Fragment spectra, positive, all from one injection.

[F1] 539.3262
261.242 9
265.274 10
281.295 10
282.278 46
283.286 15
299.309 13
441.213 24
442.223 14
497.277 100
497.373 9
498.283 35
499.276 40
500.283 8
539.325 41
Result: Neutral losses: C3H6 to 497.277. Best ion formula, uncertain: C31H49NaO4P+. Another ion of the same compound would help confirm this. It comes off at 10.4 min.

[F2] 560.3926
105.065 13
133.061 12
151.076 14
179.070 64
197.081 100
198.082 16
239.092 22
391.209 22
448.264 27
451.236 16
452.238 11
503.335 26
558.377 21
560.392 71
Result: Best ion formula, uncertain: C31H55NNaO6+. A better scan would help confirm this. It comes off at 9.6 min.

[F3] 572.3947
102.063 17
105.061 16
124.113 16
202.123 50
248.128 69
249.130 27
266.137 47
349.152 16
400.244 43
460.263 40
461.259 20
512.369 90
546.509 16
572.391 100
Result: Neutral losses: C2H4O2 to 512.369. Fragments with one fitting formula: 124.113 C8H14N+. It comes off at 9.8 min.

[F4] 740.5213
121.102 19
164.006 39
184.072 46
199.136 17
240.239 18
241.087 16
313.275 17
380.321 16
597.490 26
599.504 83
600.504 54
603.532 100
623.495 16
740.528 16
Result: Neutral losses: C2H8NO4P to 599.504. Best ion formula, uncertain: C41H75NO8P+. It comes off at 10.4 min.

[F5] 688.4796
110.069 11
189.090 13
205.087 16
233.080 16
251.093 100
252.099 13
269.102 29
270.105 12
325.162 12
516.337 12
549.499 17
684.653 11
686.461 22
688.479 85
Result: Candidate ion formulas, none certain: C40H66NO8+ (83% of fragment height). It comes off at 10.3 min.

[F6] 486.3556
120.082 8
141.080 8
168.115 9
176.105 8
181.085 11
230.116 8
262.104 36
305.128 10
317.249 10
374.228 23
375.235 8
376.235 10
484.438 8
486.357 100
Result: Composition C28H49NNaO4+; not identified further. Another ion of the same compound would help confirm this. It comes off at 9.9 min.

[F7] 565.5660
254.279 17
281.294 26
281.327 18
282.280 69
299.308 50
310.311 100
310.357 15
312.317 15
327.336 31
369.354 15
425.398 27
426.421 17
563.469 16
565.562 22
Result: Best ion formula, uncertain: C36H73N2O2+. It comes off at 10.3 min.

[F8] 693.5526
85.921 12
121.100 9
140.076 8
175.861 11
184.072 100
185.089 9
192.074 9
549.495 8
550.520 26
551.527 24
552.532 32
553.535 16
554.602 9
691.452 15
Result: Neutral losses: C2H8NO4P to 552.532. Best ion formula, uncertain: C37H78N2O7P+. It comes off at 9.3 min.

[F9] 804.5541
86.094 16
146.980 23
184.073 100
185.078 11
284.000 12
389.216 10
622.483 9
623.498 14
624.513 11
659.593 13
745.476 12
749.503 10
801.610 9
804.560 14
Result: Neutral losses: C3H9N to 745.476. Likely the lipid PC 38:7 (C46H78NO8P, [M+H]+). It comes off at 10.3 min.

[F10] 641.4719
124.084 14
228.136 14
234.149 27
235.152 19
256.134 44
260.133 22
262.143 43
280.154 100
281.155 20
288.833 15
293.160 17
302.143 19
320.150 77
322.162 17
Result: No confident match or formula. It comes off at 9.6 min.

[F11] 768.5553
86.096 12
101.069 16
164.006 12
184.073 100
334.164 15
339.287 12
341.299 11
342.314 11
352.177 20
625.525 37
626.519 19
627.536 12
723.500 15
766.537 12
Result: Neutral losses: C2H7N to 723.500, C2H8NO4P to 627.536. Fragment formulas: 339.287 C21H39O3+, 86.096 C5H12N+. Best ion formula, uncertain: C43H79NO8P+. It comes off at 10.2 min.

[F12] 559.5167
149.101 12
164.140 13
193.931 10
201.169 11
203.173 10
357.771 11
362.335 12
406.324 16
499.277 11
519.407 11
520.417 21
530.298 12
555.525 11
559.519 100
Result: Best ion formula, uncertain: C34H68N2NaO2+. Another ion of the same compound would help confirm this. It comes off at 10.5 min.

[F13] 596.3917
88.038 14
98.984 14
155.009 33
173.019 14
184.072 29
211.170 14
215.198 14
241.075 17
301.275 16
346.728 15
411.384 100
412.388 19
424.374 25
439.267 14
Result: Likely the lipid LPS 23:0 (C29H58NO9P, [M+H]+). A better scan would help confirm this. It comes off at 9.4 min.

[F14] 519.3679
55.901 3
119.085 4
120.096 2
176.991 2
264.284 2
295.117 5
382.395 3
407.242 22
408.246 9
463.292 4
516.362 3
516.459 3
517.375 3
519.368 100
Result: Ion C29H52NaO6+, likely [M+Na]+ of C29H52O6; structure open. A better scan would help confirm this. It comes off at 10.4 min.

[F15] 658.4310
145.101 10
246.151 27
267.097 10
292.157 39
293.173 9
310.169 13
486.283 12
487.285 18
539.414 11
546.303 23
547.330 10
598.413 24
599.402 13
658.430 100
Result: Best ion formula, uncertain: C36H61NNaO8+. Another ion of the same compound would help confirm this. It comes off at 9.8 min.

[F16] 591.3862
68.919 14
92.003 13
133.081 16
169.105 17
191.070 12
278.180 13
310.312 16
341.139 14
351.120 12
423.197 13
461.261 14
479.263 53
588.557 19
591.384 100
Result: Best ion formula, uncertain: C34H55O8+. A better scan would help confirm this. It comes off at 9.6 min.

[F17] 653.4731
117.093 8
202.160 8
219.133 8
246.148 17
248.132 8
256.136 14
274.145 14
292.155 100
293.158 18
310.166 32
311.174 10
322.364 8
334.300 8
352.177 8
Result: Best ion formula, uncertain: C36H65N2O8+. A better scan would help confirm this. It comes off at 9.8 min.

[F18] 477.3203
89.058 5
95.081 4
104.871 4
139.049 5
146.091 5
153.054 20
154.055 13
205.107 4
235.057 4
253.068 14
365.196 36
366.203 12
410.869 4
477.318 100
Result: Peaks explained: 365.196 C20H29O6+, 253.068 C12H13O6+, 235.057 C12H11O5+, 205.107 C9H17O5+, 153.054 C8H9O3+. Best ion formula, uncertain: C28H45O6+. It comes off at 9.6 min.
Possible structures for C28H44O6 [M+H]+ (probability): CCCCC(CC)COC(=O)C(=Cc1ccc(O)c(OCC)c1)C(=O)OCC(CC)CCCC, p=15%; CCCCC(CC)COC(=O)C(=Cc1ccc(OC)c(OC)c1)C(=O)OCC(CC)CCCC, p=6%; not listed, p=79%

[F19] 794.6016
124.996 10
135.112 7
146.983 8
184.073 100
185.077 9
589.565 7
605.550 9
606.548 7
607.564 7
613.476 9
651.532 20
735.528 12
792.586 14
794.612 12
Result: Neutral losses: C3H9N to 735.528. Likely the lipid PC O-38:5 (C46H84NO7P, [M+H]+). It comes off at 9.1 min.

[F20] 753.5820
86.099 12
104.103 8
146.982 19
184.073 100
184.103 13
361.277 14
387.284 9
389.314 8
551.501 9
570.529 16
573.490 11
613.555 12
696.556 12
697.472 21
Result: Best ion formula, uncertain: C41H83N2NaO6P+. Another ion of the same compound would help confirm this. It comes off at 9.0 min.

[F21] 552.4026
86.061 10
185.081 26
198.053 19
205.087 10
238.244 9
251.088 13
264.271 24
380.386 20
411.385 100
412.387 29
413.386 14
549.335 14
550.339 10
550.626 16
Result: Neutral losses: C2H8NO4P to 411.385. Best ion formula, uncertain: C28H59NO7P+. It comes off at 9.3 min.

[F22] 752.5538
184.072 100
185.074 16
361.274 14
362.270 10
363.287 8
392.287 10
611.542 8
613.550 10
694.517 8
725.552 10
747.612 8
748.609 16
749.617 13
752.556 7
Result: Best ion formula, uncertain: C43H79NO7P+. A better scan would help confirm this. It comes off at 9.8 min.

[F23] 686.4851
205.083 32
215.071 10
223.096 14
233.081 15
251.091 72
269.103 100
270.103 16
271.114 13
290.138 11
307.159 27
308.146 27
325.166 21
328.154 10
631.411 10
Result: Best ion formula, uncertain: C37H68NO10+. Another ion of the same compound would help confirm this. It comes off at 10.2 min.

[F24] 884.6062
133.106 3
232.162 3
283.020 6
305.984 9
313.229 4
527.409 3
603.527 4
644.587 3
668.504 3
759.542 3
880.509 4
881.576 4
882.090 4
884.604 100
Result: Composition C46H87NNaO13+; not identified further. Another ion of the same compound would help confirm this. It comes off at 10.4 min.

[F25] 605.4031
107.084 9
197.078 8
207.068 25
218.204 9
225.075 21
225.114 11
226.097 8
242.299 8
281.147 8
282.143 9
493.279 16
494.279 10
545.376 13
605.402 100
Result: Best ion formula, uncertain: C33H58NaO8+. A better scan would help confirm this. It comes off at 10.2 min.

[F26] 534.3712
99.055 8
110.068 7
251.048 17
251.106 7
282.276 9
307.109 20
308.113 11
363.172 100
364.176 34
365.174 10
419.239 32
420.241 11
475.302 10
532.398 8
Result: Best ion formula, uncertain: C31H53NO4P+. It comes off at 10.4 min.
Possible structures for C31H49O4P [M+NH4]+ (probability): CC(C)OP(=O)(Oc1ccc(C(C)(C)C)cc1C(C)(C)C)Oc1ccc(C(C)(C)C)cc1C(C)(C)C (in silico), p=9%; CCCOP(=O)(Oc1ccc(C(C)(C)C)cc1C(C)(C)C)Oc1ccc(C(C)(C)C)cc1C(C)(C)C (in silico), p=7%; not listed, p=84%

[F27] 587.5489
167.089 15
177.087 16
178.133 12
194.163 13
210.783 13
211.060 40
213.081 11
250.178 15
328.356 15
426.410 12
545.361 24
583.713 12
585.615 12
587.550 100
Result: Best ion formula, uncertain: C36H72N2NaO2+. Another ion of the same compound would help confirm this. It comes off at 10.2 min.

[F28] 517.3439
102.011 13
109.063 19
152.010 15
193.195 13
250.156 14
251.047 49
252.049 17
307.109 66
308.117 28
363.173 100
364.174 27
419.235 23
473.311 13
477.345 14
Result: Unassigned. It comes off at 10.4 min.

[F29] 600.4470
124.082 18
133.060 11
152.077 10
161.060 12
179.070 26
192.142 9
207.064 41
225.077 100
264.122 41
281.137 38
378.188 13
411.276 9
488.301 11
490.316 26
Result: Best ion formula, uncertain: C33H62NO8+. A better scan would help confirm this. It comes off at 10.4 min.

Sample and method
Study organism: Homo sapiens
Mass spectrometer: maXis
Study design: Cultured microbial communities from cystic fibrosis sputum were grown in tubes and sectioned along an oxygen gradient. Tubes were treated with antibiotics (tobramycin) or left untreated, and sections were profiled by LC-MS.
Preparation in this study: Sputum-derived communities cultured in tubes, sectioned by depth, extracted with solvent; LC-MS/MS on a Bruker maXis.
Material: sputum culture section
Treatment: tobramycin
Data set: 3D WinCF Tubes
Repository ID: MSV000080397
